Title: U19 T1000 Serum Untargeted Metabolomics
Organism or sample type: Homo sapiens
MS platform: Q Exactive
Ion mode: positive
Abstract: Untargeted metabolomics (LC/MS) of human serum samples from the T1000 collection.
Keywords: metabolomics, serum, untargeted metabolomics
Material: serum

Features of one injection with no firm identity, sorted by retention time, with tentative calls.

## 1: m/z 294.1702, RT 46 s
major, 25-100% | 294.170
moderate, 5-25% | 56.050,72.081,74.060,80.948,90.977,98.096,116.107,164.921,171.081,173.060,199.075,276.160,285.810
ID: Composition C16H24NO4+; not identified further.

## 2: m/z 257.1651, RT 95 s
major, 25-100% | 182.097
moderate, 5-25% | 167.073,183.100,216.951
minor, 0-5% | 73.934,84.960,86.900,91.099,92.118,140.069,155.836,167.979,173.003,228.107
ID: Candidate ion formulas, none certain: C16H21N2O+, score 0.41.

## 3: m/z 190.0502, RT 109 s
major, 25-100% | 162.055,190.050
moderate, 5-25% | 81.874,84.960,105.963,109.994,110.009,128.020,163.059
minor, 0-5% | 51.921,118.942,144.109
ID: Best ion formula, uncertain: C10H8NO3+. This spectrum alone may not be enough to confirm it. Confidence 0.84.
Fragment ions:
- 162.055 C9H8NO2+ loss of CO
- 190.050 precursor
Structure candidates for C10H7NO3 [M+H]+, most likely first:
- Kynurenic acid, O=C(O)c1cc(=O)c2ccccc2[nH]1 (0.40)
- 8-hydroxy-2-quinolinecarboxylic acid, O=C(O)c1ccc2cccc(O)c2n1 (0.04)
- something else (0.56)

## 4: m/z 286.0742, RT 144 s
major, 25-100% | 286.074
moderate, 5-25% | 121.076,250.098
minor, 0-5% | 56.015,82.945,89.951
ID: C15H13ClN3O+; most likely C15H12ClN3O as [M+H]+. No structure assigned. Confidence 0.74.
Fragment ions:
- 121.076 C7H9N2+
- 250.098 C15H12N3O+ loss of HCl
- 286.074 precursor

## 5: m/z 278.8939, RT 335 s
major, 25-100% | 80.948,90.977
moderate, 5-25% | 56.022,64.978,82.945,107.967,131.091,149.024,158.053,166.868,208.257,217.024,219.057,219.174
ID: Reads as inorganic or metal-containing ion. Confidence 0.80.
